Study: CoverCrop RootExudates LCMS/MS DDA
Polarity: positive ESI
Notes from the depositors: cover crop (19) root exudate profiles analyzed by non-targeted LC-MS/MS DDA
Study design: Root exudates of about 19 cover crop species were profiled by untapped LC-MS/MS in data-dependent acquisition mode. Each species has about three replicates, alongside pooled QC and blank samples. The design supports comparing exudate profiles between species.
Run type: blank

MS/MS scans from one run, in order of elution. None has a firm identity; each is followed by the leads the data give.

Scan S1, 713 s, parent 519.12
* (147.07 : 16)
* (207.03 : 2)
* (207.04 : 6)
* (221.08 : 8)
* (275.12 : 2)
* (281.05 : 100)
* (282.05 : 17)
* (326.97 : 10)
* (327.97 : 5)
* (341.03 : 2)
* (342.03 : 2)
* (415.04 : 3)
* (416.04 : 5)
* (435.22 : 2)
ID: Likely siloxane background ion. Estimated probability 0.95.

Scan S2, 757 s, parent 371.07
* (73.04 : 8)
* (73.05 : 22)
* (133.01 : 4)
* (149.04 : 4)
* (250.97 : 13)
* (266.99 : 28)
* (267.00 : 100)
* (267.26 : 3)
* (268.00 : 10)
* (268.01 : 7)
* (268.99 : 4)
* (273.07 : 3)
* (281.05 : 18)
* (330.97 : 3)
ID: Likely siloxane background ion. This scan alone may not settle the call. Estimated probability 0.93.

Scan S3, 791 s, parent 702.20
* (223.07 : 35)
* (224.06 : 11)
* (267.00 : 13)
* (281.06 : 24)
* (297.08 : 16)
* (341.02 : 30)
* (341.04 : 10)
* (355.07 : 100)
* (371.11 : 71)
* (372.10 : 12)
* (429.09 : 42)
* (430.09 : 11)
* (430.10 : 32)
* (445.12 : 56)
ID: Likely siloxane background ion. Estimated probability 0.95.

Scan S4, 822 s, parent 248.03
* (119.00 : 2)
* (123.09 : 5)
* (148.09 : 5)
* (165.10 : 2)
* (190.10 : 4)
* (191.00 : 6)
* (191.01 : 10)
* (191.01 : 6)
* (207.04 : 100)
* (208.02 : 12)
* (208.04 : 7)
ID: Likely siloxane background ion. Estimated probability 0.95.

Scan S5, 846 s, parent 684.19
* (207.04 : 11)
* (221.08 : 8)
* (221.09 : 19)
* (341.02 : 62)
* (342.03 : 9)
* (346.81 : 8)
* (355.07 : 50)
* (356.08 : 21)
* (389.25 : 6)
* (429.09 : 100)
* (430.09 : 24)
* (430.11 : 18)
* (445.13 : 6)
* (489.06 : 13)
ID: Likely siloxane background ion. Estimated probability 0.95.

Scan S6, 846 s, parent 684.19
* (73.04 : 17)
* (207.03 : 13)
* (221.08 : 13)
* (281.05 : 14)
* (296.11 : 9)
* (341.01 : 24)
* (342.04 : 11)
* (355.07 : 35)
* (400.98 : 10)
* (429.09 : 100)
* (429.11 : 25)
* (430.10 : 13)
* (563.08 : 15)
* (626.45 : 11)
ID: Likely siloxane background ion. This scan alone may not settle the call. Estimated probability 0.93.

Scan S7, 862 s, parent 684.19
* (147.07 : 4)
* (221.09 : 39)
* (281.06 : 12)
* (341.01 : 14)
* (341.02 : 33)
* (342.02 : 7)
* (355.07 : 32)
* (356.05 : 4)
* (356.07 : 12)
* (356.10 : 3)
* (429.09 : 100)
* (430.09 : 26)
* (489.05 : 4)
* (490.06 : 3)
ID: Likely siloxane background ion. Estimated probability 0.95.

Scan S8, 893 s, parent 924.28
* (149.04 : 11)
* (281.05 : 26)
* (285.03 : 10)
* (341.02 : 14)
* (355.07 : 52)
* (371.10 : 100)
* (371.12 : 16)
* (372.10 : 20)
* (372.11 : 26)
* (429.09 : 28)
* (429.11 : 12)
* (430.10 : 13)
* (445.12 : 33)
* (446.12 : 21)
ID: Likely siloxane background ion. This scan alone may not settle the call. Estimated probability 0.89.

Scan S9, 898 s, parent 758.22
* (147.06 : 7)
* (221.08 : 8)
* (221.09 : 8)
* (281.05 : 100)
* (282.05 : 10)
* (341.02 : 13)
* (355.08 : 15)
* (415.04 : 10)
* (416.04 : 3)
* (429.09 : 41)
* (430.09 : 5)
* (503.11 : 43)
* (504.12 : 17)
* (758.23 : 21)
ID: Likely siloxane background ion. Estimated probability 0.95.

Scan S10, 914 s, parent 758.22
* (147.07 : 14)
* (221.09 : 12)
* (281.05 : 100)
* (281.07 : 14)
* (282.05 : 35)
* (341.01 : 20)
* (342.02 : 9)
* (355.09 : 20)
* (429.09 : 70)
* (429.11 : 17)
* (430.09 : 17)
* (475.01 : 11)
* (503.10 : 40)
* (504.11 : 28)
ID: Likely siloxane background ion. This scan alone may not settle the call. Estimated probability 0.91.

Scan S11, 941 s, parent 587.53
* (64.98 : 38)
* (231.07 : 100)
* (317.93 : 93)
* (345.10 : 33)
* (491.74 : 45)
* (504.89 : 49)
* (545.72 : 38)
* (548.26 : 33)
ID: Likely inorganic or metal-containing ion. Estimated probability 0.65.

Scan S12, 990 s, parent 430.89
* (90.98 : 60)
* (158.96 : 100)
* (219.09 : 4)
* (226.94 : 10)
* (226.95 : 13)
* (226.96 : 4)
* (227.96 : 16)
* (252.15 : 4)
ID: Likely inorganic or metal-containing ion. Estimated probability 0.80.

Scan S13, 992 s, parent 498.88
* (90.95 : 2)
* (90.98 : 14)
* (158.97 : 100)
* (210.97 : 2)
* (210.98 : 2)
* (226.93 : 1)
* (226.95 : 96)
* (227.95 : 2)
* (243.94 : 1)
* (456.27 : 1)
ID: Likely inorganic or metal-containing ion. Estimated probability 0.80.

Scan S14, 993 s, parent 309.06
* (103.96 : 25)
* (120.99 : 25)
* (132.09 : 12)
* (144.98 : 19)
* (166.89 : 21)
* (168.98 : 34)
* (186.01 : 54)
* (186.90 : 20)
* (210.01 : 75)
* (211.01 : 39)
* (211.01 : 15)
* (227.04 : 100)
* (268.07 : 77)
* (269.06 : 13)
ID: Likely inorganic or metal-containing ion. This scan alone may not settle the call. Estimated probability 0.78.

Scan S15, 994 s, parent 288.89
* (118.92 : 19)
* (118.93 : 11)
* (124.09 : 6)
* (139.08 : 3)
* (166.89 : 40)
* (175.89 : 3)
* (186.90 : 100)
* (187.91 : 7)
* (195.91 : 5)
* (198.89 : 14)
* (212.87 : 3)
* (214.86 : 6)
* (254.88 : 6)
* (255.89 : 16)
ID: Likely inorganic or metal-containing ion. Estimated probability 0.80.

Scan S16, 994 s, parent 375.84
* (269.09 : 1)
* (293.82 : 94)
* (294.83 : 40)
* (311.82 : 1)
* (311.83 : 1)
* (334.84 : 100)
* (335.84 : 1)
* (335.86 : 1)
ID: Likely inorganic or metal-containing ion. Estimated probability 0.80.

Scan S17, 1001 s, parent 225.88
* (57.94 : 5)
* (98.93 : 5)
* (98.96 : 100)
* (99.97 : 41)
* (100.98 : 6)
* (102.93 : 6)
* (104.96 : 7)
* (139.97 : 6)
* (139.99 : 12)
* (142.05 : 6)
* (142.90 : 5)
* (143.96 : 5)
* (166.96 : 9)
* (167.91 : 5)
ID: Likely inorganic or metal-containing ion. Estimated probability 0.65.

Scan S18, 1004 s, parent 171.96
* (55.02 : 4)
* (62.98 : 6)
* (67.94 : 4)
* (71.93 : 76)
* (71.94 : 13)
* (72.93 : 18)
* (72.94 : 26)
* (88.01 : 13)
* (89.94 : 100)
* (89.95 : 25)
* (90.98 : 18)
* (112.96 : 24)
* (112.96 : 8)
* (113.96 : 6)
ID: Likely inorganic or metal-containing ion. Estimated probability 0.80.

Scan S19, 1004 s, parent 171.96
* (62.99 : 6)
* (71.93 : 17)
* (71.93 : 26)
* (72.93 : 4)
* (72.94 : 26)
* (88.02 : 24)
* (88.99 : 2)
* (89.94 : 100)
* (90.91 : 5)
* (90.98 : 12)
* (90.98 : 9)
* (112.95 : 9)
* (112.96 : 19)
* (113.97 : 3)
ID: Likely inorganic or metal-containing ion. Estimated probability 0.80.

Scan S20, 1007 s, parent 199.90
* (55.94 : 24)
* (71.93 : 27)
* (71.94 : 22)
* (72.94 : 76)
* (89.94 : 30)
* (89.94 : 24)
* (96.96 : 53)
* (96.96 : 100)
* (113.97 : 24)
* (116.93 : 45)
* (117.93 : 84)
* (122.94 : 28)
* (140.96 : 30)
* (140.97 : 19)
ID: Likely inorganic or metal-containing ion. Estimated probability 0.65.

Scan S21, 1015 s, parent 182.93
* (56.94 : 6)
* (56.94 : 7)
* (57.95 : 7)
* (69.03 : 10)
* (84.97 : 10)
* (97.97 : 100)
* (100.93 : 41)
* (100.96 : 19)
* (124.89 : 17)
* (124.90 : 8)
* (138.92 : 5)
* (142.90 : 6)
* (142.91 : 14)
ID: Likely inorganic or metal-containing ion. Estimated probability 0.80.

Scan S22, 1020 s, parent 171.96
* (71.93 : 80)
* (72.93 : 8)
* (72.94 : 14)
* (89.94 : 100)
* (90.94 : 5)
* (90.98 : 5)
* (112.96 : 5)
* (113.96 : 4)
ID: Likely inorganic or metal-containing ion. Estimated probability 0.80.

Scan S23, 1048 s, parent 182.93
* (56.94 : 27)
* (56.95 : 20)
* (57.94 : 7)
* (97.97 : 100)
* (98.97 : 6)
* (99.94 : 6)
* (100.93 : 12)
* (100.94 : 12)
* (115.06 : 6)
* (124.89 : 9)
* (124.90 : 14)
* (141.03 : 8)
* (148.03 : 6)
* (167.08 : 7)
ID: Likely inorganic or metal-containing ion. Estimated probability 0.80.

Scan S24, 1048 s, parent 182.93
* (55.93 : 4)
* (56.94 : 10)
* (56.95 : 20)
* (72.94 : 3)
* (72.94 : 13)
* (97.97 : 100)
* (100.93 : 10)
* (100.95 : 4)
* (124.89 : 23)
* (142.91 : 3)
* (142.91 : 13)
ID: Likely inorganic or metal-containing ion. Estimated probability 0.80.

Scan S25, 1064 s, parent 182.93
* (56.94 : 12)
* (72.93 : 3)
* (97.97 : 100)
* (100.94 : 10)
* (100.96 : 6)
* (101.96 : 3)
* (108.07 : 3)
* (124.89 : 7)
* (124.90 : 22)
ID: Likely inorganic or metal-containing ion. Estimated probability 0.80.

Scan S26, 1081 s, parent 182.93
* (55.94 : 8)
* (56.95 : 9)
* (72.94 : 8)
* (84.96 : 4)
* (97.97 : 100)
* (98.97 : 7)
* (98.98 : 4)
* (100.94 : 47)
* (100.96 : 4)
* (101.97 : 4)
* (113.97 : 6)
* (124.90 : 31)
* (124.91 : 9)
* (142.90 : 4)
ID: Likely inorganic or metal-containing ion. Estimated probability 0.80.

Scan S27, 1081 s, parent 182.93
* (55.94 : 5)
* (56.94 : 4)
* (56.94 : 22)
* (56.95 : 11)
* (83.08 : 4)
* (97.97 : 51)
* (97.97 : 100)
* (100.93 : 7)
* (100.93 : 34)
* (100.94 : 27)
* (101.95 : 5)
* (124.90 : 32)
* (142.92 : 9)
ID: Likely inorganic or metal-containing ion. This scan alone may not settle the call. Estimated probability 0.78.

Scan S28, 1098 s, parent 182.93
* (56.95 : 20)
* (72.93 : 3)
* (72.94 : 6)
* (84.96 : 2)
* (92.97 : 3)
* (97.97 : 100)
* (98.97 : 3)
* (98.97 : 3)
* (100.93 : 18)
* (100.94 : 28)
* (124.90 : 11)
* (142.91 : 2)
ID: Likely inorganic or metal-containing ion. Estimated probability 0.80.

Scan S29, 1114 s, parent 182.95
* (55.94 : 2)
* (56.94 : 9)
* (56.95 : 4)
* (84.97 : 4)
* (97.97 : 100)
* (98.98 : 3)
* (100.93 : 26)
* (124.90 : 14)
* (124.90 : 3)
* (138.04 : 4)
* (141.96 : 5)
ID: Likely inorganic or metal-containing ion. Estimated probability 0.80.
